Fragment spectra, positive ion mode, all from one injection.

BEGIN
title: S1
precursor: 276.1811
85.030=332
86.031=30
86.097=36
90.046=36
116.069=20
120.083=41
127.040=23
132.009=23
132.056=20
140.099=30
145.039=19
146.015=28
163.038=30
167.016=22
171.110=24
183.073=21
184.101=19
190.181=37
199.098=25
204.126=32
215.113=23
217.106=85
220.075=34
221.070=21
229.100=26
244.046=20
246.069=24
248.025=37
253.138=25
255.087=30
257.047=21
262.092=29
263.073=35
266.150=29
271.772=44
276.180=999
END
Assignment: A weak lead: CAR 6:0;O, C13H25NO5, [M+H]+. Estimated probability 0.58. Eluted at 2.7 min.
Peak assignments: 85.030 = C4H5O2+ (loss of C9H21NO3) | 86.097 = C5H12N+ (loss of C8H14O5) | 90.046 = C7H6+• | 127.040 = C6H7O3+ (loss of C7H19NO2) | 190.181 = C10H24NO2+ (loss of C3H2O3) | 199.098 = C10H15O4+ (loss of C3H11NO) | 276.180 = C13H26NO5+ precursor

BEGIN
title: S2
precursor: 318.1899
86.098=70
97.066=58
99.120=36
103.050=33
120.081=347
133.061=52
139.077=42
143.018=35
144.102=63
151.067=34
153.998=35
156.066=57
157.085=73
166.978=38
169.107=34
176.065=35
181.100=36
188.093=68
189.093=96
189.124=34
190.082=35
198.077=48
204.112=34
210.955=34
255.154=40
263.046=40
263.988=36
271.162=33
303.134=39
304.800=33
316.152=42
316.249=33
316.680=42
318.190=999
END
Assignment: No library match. No formula scored well. Small ions: 156.066 C7H10NO3+, 120.081 C8H10N+, 103.050 C3H7N2O2+, 97.066 C6H9O+, 86.098 C5H12N+. Eluted at 2.7 min.

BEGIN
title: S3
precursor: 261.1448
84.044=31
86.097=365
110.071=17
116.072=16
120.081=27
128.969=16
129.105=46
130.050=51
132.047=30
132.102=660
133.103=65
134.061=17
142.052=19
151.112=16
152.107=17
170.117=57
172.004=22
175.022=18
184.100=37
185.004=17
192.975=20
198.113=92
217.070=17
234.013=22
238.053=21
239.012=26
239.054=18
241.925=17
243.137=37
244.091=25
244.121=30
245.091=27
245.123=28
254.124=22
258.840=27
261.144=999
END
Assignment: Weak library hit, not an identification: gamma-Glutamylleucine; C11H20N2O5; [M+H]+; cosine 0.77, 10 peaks. Tentative formulas, best first: C11H21N2O5+, score 0.94. If right, neutral C11H20N2O5, [M+H]+. Under C11H21N2O5+: peaks explained: 198.113 C10H16NO3+, 132.102 C6H14NO2+, 130.050 C5H8NO3+, 120.081 C8H10N+, 86.097 C5H12N+, 84.044 C4H6NO+. Precursor loses C5H7NO3 to 132.102. Eluted at 2.7 min.

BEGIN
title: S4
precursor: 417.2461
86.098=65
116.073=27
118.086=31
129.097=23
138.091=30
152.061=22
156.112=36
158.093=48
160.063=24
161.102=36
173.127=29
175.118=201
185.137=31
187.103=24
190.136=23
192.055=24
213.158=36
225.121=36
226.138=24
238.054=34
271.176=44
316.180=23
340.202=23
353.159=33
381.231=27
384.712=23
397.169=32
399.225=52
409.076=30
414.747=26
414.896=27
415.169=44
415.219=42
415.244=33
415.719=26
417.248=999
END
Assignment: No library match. No formula scored well. Small ions: 158.093 C6H12N3O2+, 118.086 C5H12NO2+. Eluted at 2.8 min.

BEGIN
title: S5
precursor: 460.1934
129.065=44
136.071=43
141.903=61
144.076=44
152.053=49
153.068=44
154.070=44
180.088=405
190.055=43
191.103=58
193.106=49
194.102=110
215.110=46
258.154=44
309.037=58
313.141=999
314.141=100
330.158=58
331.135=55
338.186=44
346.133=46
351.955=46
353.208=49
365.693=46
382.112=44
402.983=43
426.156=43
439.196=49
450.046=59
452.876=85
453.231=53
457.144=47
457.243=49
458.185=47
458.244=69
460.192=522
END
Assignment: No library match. Tentative formulas, best first: C19H30N3O10+, score 0.14. Eluted at 2.8 min.

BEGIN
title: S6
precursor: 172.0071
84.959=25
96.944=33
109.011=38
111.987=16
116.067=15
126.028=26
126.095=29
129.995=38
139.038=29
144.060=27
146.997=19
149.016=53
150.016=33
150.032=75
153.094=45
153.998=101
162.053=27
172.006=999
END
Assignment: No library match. No formula scored well. Precursor loses H2O to 153.998, C2H4O2 to 111.987. Eluted at 3.0 min.

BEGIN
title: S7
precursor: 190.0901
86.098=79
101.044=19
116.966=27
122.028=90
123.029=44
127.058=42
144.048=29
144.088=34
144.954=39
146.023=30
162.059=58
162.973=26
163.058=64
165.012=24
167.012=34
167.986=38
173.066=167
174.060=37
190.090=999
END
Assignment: Likely formula C8H15NO2S ([M+H]+, ion C8H16NO2S+). Eluted at 3.1 min.

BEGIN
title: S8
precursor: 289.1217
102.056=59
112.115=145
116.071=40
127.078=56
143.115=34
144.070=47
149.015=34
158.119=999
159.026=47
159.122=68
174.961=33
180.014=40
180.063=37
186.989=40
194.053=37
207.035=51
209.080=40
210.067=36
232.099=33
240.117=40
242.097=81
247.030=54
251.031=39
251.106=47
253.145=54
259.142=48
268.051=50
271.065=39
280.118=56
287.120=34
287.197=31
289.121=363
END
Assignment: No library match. Tentative formulas, best first: C12H21N2O4S+, score 0.12. Small ions: 158.119 C8H16NO2+, 102.056 C4H8NO2+. Eluted at 3.2 min.

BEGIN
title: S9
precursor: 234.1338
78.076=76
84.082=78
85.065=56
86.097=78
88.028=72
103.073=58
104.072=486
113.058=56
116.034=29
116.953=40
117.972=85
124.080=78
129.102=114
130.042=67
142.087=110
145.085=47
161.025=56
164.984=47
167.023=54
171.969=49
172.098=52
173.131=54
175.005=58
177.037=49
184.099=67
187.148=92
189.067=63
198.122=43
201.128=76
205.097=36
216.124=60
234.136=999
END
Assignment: Likely formula C10H19NO5 ([M+H]+, ion C10H20NO5+). Eluted at 3.3 min.

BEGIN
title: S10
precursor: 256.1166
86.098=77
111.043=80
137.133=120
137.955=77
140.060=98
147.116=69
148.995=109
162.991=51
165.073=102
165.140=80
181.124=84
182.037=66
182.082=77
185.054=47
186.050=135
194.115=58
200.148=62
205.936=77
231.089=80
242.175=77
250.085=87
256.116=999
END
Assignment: Best ion formula, uncertain: C10H19NNaO5+. Another ion of the same compound would help confirm this. Eluted at 3.3 min.

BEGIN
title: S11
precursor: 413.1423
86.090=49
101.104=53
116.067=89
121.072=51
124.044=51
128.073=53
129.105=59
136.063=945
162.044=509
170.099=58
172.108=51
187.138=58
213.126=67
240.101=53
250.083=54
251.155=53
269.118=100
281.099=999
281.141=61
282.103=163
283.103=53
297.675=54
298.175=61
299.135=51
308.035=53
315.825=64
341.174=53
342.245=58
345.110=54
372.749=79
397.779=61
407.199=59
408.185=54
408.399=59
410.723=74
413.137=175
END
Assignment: Tentatively N6-Threonylcarbamoyladenosine, CC(O)C(NC(=O)Nc1ncnc2c1ncn2C1OC(CO)C(O)C1O)C(=O)O (C15H20N6O8, [M+H]+). Class: Purine nucleosides. Estimated probability 0.51. Eluted at 3.3 min.
Ranked candidates for C15H20N6O8 [M+H]+: N6-Threonylcarbamoyladenosine, CC(O)C(NC(=O)Nc1ncnc2c1ncn2C1OC(CO)C(O)C1O)C(=O)O, p=0.51 | CC(O)C(NC(=O)Nc1ncnc2c1ncn2C1(CO)OCC(O)C1O)C(=O)O, p=0.09 | CC(O)C(NC(=O)Nc1ncnc2c1ncn2C1(O)COC(CO)C1O)C(=O)O, p=0.05 | not listed, p=0.35
Peak assignments: 136.063 = C5H6N5+ | 172.108 = C7H14N3O2+ | 250.083 = C11H12N3O4+ (loss of C4H9N3O4) | 281.099 = C9H17N2O8+ (loss of C6H4N4) | 299.135 = C12H19N4O5+ (loss of C3H2N2O3)

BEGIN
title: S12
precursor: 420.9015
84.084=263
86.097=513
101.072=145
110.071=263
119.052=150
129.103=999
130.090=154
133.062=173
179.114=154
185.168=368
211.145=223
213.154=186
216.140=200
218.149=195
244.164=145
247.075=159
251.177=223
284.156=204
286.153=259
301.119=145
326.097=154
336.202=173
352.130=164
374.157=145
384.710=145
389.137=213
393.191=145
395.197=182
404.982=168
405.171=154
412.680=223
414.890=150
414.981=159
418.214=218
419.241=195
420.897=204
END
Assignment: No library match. No formula scored well. Small ions: 129.103 C6H13N2O+, 101.072 C4H9N2O+, 86.097 C5H12N+. Eluted at 3.3 min.

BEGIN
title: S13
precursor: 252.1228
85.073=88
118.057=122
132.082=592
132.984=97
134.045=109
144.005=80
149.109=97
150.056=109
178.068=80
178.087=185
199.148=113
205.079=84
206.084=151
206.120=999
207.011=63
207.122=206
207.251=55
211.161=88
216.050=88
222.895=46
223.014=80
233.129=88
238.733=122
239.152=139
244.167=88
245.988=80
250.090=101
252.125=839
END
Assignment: Best ion formula, uncertain: C13H18NO4+. Eluted at 3.4 min.

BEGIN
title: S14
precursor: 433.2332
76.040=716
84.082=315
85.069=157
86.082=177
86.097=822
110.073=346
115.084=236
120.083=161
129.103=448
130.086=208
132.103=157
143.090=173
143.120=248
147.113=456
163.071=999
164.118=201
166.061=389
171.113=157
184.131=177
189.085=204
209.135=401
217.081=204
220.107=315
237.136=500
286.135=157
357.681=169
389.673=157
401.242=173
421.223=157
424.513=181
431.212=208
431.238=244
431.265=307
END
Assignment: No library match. No formula scored well. Small ions: 147.113 C6H15N2O2+, 132.103 C6H14NO2+, 86.097 C5H12N+, 84.082 C5H10N+, 76.040 C2H6NO2+. Eluted at 3.5 min.

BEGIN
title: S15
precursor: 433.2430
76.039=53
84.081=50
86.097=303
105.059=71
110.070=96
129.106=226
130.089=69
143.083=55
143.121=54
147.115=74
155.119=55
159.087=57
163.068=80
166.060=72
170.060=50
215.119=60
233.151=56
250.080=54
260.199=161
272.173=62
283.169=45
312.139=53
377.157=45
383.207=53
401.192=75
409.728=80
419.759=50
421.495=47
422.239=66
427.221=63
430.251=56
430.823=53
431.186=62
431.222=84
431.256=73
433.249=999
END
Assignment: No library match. No formula scored well. Small ions: 155.119 C8H15N2O+, 86.097 C5H12N+, 84.081 C5H10N+, 76.039 C2H6NO2+. Eluted at 3.5 min.

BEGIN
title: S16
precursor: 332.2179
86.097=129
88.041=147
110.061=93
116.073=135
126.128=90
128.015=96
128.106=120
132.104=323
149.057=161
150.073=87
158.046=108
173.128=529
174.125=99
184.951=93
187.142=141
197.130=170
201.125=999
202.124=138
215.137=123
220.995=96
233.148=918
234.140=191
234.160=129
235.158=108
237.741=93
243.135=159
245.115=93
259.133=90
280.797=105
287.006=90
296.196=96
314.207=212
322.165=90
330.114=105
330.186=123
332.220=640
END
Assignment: Best ion formula, uncertain: C15H30N3O5+. Eluted at 3.6 min.

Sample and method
Organism or sample type: Mus musculus
Acquired on: Bruker impact HD (Q-TOF)
This injection: material: placenta; time: embryonic day 17.5
Project: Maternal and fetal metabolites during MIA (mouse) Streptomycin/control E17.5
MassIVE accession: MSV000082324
